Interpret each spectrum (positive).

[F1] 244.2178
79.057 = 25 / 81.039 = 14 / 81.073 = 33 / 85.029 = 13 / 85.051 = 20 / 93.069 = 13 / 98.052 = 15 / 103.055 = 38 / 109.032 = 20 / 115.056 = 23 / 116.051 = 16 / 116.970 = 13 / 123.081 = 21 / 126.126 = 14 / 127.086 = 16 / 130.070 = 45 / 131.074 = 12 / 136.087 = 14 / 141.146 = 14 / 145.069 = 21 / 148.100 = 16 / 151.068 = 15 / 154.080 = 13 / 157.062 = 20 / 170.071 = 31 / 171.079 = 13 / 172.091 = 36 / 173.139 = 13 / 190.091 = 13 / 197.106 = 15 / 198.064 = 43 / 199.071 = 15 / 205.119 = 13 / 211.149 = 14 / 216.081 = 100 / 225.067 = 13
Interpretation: Unknown. Eluted at 2.4 min.

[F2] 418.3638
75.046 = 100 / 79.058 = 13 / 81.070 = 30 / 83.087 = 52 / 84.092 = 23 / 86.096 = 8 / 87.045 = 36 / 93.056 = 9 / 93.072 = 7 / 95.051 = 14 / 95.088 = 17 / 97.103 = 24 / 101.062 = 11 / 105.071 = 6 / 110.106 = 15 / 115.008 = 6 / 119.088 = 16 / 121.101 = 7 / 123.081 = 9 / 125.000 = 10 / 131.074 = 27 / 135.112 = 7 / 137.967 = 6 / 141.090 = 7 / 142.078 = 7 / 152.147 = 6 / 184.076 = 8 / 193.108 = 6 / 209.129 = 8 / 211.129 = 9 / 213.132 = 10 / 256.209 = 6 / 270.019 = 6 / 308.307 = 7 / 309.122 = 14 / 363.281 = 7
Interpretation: Best ion formula, uncertain: C24H49O5+. What was isolated is the M+1 isotope of that ion. Eluted at 3.7 min.

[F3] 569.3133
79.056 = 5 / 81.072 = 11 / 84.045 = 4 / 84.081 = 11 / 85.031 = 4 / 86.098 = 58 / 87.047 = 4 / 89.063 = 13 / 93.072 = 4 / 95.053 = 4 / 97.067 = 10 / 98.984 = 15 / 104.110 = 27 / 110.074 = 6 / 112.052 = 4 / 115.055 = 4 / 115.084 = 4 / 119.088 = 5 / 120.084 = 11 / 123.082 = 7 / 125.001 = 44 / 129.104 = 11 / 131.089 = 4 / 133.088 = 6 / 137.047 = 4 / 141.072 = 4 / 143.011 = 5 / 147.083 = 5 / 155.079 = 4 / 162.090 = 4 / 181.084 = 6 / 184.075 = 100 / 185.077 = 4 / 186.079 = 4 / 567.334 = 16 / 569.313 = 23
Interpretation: By mass alone: 104.110 C5H14NO+, 89.063 C4H9O2+, 86.098 C5H12N+, 84.081 C5H10N+, 81.072 C6H9+. Often a marker: 104.110 (choline); isomers are possible. Eluted at 2.4 min.

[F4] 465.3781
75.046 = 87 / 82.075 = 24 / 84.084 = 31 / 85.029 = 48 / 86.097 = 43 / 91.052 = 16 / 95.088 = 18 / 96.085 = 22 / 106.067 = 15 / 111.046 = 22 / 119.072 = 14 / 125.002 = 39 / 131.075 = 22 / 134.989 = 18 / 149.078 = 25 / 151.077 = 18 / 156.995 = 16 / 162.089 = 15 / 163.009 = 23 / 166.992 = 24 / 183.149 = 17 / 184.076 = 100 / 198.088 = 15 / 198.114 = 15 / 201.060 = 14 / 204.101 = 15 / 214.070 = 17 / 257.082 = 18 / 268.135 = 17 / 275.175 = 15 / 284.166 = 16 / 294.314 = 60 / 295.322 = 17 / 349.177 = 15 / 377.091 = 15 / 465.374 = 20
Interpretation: By mass alone: 95.088 C7H11+, 86.097 C5H12N+, 75.046 C3H7O2+. Eluted at 3.4 min.

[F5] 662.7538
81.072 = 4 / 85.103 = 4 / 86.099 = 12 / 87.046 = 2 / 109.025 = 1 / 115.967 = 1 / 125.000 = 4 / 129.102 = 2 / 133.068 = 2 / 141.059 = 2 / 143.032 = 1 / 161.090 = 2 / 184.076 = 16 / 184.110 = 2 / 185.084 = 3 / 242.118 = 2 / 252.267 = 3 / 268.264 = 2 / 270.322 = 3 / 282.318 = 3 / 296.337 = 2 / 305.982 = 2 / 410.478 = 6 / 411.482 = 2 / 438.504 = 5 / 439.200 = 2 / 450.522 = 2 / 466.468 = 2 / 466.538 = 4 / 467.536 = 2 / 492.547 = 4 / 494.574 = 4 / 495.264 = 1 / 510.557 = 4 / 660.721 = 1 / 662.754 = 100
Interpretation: By mass alone: 87.046 C4H7O2+, 86.099 C5H12N+, 85.103 C6H13+, 81.072 C6H9+. Eluted at 8.6 min.

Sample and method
Acquired on: maXis
Preparation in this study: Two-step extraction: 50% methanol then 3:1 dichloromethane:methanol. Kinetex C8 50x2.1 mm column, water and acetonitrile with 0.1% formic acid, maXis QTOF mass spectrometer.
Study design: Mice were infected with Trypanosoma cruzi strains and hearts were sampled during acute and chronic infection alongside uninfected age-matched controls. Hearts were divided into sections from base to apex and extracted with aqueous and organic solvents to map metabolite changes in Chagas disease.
Run type: pooled QC
Data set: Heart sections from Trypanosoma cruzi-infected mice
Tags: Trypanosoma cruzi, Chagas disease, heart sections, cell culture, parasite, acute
